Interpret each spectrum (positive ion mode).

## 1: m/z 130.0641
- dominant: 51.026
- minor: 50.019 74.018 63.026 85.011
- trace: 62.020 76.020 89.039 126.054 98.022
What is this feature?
Ion formula C9H8N+; adduct and structure open. This scan alone may not settle the call. Some main peaks are unassigned, so the spectrum may be mixed. Retention 75 s.

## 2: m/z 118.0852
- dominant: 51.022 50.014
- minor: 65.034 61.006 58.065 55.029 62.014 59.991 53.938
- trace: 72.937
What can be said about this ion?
Best ion formula, uncertain: C5H12NO2+. Retention 77 s.
Assigned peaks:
- 58.065 = C3H8N+ (loss of C2H4O2)
- 51.022 = C4H3+ (loss of CH9NO2)

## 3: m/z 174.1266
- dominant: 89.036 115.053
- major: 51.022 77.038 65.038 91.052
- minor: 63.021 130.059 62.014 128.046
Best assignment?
Ion formula C12H16N+; adduct and structure open. This scan alone may not settle the call. Retention 79 s.
Assigned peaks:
- 115.053 = C9H7+ (loss of C3H9N)
- 77.038 = C6H5+ (loss of C6H11N)
- 65.038 = C5H5+ (loss of C7H11N)
- 51.022 = C4H3+ (loss of C8H13N)

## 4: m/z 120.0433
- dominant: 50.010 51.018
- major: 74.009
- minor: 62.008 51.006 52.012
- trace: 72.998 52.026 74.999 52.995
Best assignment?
Ion formula C7H6NO+; adduct and structure open. This scan alone may not settle the call. Some main peaks are unassigned, so the spectrum may be mixed. Retention 80 s.

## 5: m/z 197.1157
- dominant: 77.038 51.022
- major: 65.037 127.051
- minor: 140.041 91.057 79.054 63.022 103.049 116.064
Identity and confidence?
Ion C11H17O3+, likely [M+H]+ of C11H16O3; structure open. This scan alone may not settle the call. Retention 82 s.
Assigned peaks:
- 79.054 = C6H7+ (loss of C5H10O3)
- 77.038 = C6H5+ (loss of C5H12O3)
- 65.037 = C5H5+ (loss of C6H12O3)
- 63.022 = C5H3+ (loss of C6H14O3)
- 51.022 = C4H3+ (loss of C7H14O3)

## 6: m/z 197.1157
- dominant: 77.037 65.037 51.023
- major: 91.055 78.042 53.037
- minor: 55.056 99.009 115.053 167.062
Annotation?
Ion C11H17O3+, likely [M+H]+ of C11H16O3; structure open. Retention 83 s.
Assigned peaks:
- 115.053 = C9H7+ (loss of C2H10O3)
- 91.055 = C7H7+ (loss of C4H10O3)
- 77.037 = C6H5+ (loss of C5H12O3)
- 65.037 = C5H5+ (loss of C6H12O3)
- 53.037 = C4H5+ (loss of C7H12O3)
- 51.023 = C4H3+ (loss of C7H14O3)

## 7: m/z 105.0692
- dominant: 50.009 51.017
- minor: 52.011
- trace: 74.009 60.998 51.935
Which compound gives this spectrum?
Ion formula C8H9+; adduct and structure open. Some main peaks are unassigned, so the spectrum may be mixed. Retention 85 s.

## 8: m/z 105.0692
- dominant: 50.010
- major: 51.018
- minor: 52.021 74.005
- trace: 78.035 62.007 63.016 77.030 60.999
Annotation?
Ion formula C8H9+; adduct and structure open. Some main peaks are unassigned, so the spectrum may be mixed. Retention 86 s.

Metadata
Species: Antarctic bacteria
Acquired on: Agilent QTOF
Treatment: lipopolysaccharide (LPS)
Medium: CGA
Title: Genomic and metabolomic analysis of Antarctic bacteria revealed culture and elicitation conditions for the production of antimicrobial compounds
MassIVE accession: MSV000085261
